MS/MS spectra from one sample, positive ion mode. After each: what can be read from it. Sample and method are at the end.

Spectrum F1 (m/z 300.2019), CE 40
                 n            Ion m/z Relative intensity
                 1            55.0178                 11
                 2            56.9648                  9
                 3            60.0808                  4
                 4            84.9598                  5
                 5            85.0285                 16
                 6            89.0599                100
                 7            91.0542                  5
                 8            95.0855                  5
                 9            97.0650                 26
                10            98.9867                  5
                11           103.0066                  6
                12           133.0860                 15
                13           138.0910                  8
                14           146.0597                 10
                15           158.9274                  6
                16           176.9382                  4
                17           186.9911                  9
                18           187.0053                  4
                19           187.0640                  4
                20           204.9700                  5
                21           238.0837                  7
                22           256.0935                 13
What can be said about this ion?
Tentatively Hexaethylene glycol, OCCOCCOCCOCCOCCOCCO (C12H26O7, [M+NH4]+). Likely class: Organooxygen compounds.
Fragment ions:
55.0178 C3H3O+
85.0285 C4H5O2+
89.0599 C4H9O2+
91.0542 C7H7+
95.0855 C7H11+
97.0650 C6H9O+
133.0860 C6H13O3+
Possible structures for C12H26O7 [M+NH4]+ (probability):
Hexaethylene glycol, OCCOCCOCCOCCOCCOCCO (56%)
not listed (44%)

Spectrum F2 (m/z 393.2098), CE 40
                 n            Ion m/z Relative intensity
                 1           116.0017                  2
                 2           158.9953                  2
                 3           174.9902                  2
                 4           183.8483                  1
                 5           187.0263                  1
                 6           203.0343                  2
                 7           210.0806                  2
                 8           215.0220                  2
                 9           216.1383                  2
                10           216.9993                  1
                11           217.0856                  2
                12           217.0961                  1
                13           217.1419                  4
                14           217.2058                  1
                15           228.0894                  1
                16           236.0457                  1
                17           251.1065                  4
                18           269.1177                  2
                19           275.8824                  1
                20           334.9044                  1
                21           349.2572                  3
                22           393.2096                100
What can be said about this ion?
The ion is C16H34NaO9+. Another ion of the same compound would help confirm this.

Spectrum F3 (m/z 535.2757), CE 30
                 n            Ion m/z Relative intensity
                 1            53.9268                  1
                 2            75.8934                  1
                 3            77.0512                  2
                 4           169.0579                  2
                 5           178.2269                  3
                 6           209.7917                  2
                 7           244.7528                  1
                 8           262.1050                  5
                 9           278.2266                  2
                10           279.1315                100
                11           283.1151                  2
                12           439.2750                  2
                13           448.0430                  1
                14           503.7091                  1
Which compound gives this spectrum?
The ion is C24H40N4NaO8+. A better scan would help confirm this.
Fragment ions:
262.1050 C12H17NNaO4+
279.1315 C12H20N2NaO4+

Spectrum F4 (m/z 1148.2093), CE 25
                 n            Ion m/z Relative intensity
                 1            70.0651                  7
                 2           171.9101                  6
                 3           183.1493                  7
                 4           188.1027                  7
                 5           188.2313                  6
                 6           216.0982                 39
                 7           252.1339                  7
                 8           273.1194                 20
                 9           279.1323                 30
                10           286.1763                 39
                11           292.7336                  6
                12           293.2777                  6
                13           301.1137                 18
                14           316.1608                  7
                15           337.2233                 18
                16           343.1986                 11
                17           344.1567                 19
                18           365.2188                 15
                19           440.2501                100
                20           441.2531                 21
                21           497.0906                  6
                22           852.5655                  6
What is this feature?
Low-mass fragments fit 70.0651 C4H8N+.

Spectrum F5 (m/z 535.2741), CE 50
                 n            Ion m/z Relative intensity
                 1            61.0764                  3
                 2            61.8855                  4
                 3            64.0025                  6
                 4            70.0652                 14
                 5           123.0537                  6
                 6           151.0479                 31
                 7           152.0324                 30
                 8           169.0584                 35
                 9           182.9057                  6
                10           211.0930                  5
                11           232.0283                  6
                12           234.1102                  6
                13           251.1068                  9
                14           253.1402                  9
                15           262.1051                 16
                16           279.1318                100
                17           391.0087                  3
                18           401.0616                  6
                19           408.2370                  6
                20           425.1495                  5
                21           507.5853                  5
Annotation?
The ion is C24H40N4NaO8+. A better scan would help confirm this.
Fragment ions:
70.0652 C4H8N+
123.0537 C4H8N2NaO+
151.0479 C5H8N2NaO2+
152.0324 C5H7NNaO3+
169.0584 C5H10N2NaO3+
211.0930 C6H15N2O6+
234.1102 C11H17NNaO3+
251.1068 C17H15O2+
253.1402 C9H21N2O6+
262.1051 C12H17NNaO4+
279.1318 C12H20N2NaO4+
408.2370 C20H35NNaO6+

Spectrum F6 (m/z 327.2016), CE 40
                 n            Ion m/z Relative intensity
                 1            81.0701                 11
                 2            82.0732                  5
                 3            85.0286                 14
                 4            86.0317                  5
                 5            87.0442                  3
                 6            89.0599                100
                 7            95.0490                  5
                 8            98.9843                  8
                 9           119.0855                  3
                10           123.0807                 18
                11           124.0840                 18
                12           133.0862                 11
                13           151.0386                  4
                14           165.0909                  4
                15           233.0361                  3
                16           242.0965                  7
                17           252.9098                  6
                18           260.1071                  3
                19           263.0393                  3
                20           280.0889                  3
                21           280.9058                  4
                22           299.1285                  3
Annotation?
Tentatively heptaethylene glycol, OCCOCCOCCOCCOCCOCCOCCO (C14H30O8, [M+H]+). Likely class: Organooxygen compounds.
Fragment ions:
81.0701 C6H9+
85.0286 C4H5O2+
89.0599 C4H9O2+
95.0490 C6H7O+
123.0807 C8H11O+
133.0862 C6H13O3+
151.0386 C8H7O3+
Possible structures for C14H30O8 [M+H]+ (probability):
heptaethylene glycol, OCCOCCOCCOCCOCCOCCOCCO (62%)
not listed (38%)

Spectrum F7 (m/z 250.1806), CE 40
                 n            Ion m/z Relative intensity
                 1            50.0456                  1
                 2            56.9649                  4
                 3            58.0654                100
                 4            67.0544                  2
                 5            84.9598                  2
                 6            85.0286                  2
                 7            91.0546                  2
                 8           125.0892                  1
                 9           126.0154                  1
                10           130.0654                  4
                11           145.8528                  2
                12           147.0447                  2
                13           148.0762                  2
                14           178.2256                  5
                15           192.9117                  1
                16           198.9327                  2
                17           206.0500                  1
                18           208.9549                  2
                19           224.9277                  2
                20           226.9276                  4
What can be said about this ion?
Tentatively N,O-Desmethyltramadol, CN(C)CC1CCCCC1(O)c1cccc(O)c1 (C15H23NO2, [M+H]+).
Fragment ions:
58.0654 C3H8N+
Possible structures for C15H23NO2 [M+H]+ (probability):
N,O-Desmethyltramadol, CN(C)CC1CCCCC1(O)c1cccc(O)c1 (69%)
not listed (31%)

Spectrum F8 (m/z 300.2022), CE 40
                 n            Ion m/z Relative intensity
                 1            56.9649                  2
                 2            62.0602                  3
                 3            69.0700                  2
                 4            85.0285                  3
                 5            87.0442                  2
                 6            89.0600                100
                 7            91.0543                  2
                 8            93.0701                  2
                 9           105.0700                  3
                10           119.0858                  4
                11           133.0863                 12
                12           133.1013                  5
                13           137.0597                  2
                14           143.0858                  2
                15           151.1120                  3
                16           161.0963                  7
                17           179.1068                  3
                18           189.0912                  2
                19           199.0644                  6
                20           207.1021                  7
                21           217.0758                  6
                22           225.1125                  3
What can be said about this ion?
[M+NH4]+ of C12H26O7, probably Hexaethylene glycol, OCCOCCOCCOCCOCCOCCO. Likely class: Organooxygen compounds.
Fragment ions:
89.0600 C4H9O2+ from *CCOCCO
133.0863 C6H13O3+ from *CCOCCOCCO
133.1013 C10H13+
161.0963 C11H13O+
Possible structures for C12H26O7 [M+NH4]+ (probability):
Hexaethylene glycol, OCCOCCOCCOCCOCCOCCO (82%)
not listed (18%)

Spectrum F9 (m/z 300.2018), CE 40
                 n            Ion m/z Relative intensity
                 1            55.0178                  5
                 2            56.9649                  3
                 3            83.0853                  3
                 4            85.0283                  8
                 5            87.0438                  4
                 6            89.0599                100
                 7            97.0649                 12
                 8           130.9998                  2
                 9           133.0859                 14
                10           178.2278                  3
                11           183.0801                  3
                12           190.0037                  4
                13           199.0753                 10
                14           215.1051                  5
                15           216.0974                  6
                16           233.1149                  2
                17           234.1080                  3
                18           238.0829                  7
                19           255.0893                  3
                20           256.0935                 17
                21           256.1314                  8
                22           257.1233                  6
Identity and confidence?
Tentatively Hexaethylene glycol, OCCOCCOCCOCCOCCOCCO (C12H26O7, [M+NH4]+). Likely class: Organooxygen compounds.
Fragment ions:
55.0178 C3H3O+
85.0283 C4H5O2+
87.0438 C4H7O2+
89.0599 C4H9O2+
97.0649 C6H9O+
133.0859 C6H13O3+
Possible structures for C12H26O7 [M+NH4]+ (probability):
Hexaethylene glycol, OCCOCCOCCOCCOCCOCCO (57%)
not listed (43%)

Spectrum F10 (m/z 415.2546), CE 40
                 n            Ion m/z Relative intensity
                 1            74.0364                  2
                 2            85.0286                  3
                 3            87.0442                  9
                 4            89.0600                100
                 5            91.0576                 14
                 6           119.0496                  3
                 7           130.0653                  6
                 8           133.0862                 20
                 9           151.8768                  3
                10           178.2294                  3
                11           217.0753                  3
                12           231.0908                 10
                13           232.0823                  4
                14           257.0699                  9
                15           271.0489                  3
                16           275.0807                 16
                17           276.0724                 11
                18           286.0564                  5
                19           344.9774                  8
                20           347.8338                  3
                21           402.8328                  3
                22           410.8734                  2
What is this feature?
[M+H]+ of C18H38O10, probably Nonaethylene glycol, OCCOCCOCCOCCOCCOCCOCCOCCOCCO.
Fragment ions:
87.0442 C4H7O2+
89.0600 C4H9O2+ from *CCOCCO
133.0862 C6H13O3+ from *CCOCCOCCO
Possible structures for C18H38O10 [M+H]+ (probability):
Nonaethylene glycol, OCCOCCOCCOCCOCCOCCOCCOCCOCCO (83%)
not listed (17%)

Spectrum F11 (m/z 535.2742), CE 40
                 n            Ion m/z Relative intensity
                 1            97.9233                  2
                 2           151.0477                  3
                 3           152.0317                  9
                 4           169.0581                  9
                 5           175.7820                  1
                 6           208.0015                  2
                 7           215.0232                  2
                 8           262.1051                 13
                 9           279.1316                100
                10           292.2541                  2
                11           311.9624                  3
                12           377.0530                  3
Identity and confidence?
The ion is C24H40N4NaO8+. A better scan would help confirm this.
Fragment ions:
152.0317 C5H7NNaO3+
169.0581 C5H10N2NaO3+
262.1051 C12H17NNaO4+
279.1316 C12H20N2NaO4+

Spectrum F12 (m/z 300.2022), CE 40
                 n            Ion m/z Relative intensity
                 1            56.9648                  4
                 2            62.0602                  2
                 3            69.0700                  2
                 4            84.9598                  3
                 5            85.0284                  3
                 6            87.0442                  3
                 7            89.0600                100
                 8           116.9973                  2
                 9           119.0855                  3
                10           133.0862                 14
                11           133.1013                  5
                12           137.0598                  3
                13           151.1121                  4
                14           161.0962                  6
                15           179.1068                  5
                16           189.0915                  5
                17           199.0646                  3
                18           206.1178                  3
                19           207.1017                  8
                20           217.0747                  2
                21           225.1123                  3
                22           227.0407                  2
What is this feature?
[M+NH4]+ of C12H26O7, probably Hexaethylene glycol, OCCOCCOCCOCCOCCOCCO. Likely class: Organooxygen compounds.
Fragment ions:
89.0600 C4H9O2+ from *CCOCCO
133.0862 C6H13O3+ from *CCOCCOCCO
133.1013 C10H13+
161.0962 C11H13O+
Possible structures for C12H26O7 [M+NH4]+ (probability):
Hexaethylene glycol, OCCOCCOCCOCCOCCOCCO (83%)
not listed (17%)

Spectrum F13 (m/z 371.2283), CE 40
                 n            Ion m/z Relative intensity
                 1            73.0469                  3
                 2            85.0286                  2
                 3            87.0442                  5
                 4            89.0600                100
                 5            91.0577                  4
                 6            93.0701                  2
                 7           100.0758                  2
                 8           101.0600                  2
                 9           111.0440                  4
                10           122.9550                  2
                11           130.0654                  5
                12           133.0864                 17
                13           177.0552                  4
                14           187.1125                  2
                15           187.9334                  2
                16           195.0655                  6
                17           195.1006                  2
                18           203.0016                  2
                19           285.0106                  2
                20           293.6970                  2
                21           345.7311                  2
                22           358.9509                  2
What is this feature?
[M+H]+ of C16H34O9, probably Octaethylene glycol, OCCOCCOCCOCCOCCOCCOCCOCCO. Likely class: Organooxygen compounds.
Fragment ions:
87.0442 C4H7O2+
89.0600 C4H9O2+ from *CCOCCO
133.0864 C6H13O3+ from *CCOCCOCCO
177.0552 C10H9O3+
195.0655 C10H11O4+
Possible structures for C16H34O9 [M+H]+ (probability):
Octaethylene glycol, OCCOCCOCCOCCOCCOCCOCCOCCO (76%)
not listed (24%)

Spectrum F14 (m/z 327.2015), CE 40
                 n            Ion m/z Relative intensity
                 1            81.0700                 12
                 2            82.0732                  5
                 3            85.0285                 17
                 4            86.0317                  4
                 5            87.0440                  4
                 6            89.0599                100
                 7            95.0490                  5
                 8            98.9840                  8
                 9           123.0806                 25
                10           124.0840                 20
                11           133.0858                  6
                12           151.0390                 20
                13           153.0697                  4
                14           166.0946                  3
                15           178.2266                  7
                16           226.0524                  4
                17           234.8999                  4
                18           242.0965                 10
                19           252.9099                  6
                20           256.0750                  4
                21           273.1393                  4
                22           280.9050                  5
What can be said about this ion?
Tentatively heptaethylene glycol, OCCOCCOCCOCCOCCOCCOCCO (C14H30O8, [M+H]+). Likely class: Organooxygen compounds.
Fragment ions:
81.0700 C6H9+
85.0285 C4H5O2+
87.0440 C4H7O2+
89.0599 C4H9O2+
95.0490 C6H7O+
123.0806 C8H11O+
133.0858 C6H13O3+
151.0390 C8H7O3+
Possible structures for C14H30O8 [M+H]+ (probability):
heptaethylene glycol, OCCOCCOCCOCCOCCOCCOCCO (62%)
not listed (38%)

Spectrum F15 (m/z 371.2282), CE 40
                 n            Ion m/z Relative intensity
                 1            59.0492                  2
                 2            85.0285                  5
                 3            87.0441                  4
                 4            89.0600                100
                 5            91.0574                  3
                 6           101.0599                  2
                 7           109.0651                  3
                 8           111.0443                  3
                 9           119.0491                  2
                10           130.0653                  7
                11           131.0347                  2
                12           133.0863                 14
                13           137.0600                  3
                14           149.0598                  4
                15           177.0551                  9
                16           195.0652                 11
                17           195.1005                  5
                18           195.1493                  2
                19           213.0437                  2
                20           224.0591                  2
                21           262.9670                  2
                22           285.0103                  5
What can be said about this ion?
Tentatively Octaethylene glycol, OCCOCCOCCOCCOCCOCCOCCOCCO (C16H34O9, [M+H]+). Likely class: Organooxygen compounds.
Fragment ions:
85.0285 C4H5O2+
89.0600 C4H9O2+
133.0863 C6H13O3+
177.0551 C10H9O3+
195.0652 C10H11O4+
Possible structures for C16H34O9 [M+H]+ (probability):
Octaethylene glycol, OCCOCCOCCOCCOCCOCCOCCOCCO (63%)
not listed (37%)

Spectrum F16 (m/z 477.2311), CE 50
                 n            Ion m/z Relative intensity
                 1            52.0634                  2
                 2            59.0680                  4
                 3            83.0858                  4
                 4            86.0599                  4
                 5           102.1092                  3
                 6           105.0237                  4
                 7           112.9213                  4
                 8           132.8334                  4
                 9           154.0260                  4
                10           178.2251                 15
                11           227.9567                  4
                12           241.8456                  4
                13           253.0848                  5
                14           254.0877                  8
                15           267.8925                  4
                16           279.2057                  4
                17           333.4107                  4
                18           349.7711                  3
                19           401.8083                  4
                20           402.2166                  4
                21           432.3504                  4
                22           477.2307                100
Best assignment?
Ion formula probably C20H38NaO11+. Another ion of the same compound would help confirm this.

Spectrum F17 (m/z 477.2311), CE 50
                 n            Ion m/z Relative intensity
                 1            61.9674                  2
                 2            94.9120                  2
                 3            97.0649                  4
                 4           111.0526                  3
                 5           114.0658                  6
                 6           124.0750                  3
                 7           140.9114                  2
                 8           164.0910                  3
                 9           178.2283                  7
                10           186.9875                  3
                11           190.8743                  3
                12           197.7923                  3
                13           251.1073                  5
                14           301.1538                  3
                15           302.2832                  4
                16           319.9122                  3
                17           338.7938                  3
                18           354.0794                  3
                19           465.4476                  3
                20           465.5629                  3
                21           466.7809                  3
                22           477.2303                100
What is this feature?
Ion formula probably C20H38NaO11+. Another ion of the same compound would help confirm this.

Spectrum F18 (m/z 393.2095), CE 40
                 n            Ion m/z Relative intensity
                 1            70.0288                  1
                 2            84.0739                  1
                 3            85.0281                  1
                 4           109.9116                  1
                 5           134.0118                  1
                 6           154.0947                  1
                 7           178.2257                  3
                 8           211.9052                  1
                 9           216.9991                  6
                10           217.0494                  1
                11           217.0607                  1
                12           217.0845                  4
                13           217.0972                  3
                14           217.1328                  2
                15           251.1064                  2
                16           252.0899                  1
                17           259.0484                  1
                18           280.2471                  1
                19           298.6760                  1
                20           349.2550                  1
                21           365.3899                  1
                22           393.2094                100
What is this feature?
The ion is C16H34NaO9+. Another ion of the same compound would help confirm this.

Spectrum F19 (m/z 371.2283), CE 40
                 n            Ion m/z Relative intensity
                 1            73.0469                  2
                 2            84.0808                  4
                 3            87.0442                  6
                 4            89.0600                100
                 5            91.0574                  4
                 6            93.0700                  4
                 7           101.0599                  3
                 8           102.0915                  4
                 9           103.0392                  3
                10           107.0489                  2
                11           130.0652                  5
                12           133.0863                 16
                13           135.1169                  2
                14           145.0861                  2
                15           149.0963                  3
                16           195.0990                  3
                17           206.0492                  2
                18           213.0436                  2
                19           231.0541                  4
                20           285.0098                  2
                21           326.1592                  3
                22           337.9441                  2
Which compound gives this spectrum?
Tentatively Octaethylene glycol, OCCOCCOCCOCCOCCOCCOCCOCCO (C16H34O9, [M+H]+). Likely class: Organooxygen compounds.
Fragment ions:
87.0442 C4H7O2+
89.0600 C4H9O2+
133.0863 C6H13O3+
Possible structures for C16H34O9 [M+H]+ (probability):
Octaethylene glycol, OCCOCCOCCOCCOCCOCCOCCOCCO (63%)
not listed (37%)

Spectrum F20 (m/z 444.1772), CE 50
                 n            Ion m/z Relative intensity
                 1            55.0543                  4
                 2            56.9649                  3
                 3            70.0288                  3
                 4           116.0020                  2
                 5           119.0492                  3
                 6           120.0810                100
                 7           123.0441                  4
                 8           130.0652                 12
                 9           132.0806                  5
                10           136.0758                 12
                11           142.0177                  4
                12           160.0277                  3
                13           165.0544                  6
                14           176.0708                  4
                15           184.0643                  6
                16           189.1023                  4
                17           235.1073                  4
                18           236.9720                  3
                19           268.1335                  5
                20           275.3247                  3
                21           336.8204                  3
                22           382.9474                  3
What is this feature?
Likely formula C22H25N3O7 ([M+H]+, ion C22H26N3O7+).
Fragment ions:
120.0810 C8H10N+
123.0441 C7H7O2+
130.0652 C9H8N+
132.0806 C9H10N+
136.0758 C8H10NO+
165.0544 C9H9O3+
235.1073 C12H15N2O3+
268.1335 C17H18NO2+
Possible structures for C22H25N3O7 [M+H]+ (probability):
Asp-Phe-Tyr, NC(CC(=O)O)C(=O)NC(Cc1ccccc1)C(=O)NC(Cc1ccc(O)cc1)C(=O)O (13%)
Phe-Asp-Tyr, NC(Cc1ccccc1)C(=O)NC(CC(=O)O)C(=O)NC(Cc1ccc(O)cc1)C(=O)O (10%)
Phe-Tyr-Asp, NC(Cc1ccccc1)C(=O)NC(Cc1ccc(O)cc1)C(=O)NC(CC(=O)O)C(=O)O (7%)
not listed (70%)

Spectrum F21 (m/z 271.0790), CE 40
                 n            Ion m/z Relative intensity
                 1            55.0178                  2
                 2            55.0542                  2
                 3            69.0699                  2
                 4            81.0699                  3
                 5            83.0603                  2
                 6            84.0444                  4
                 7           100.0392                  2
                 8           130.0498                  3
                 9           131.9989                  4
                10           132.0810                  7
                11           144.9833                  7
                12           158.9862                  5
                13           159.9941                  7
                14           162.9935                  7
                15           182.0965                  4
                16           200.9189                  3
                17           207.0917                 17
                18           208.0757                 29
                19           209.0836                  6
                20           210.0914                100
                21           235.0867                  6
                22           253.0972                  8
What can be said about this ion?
The ion is C10H16NaO7+. A better scan would help confirm this. Some main peaks are unassigned, so the spectrum may be mixed.

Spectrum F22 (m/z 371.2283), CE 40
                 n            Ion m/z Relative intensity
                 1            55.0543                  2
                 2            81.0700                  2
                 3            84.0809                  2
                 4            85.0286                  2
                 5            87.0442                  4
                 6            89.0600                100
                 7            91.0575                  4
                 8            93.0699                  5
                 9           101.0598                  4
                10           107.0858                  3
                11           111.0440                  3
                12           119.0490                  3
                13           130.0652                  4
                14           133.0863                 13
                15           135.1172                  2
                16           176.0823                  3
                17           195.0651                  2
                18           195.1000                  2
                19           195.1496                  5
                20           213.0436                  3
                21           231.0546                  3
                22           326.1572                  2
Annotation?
Tentatively Octaethylene glycol, OCCOCCOCCOCCOCCOCCOCCOCCO (C16H34O9, [M+H]+).
Fragment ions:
89.0600 C4H9O2+
93.0699 C7H9+
133.0863 C6H13O3+
Possible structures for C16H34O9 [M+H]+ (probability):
Octaethylene glycol, OCCOCCOCCOCCOCCOCCOCCOCCO (62%)
not listed (38%)

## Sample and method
Source given for the study: Homo sapiens
Dataset: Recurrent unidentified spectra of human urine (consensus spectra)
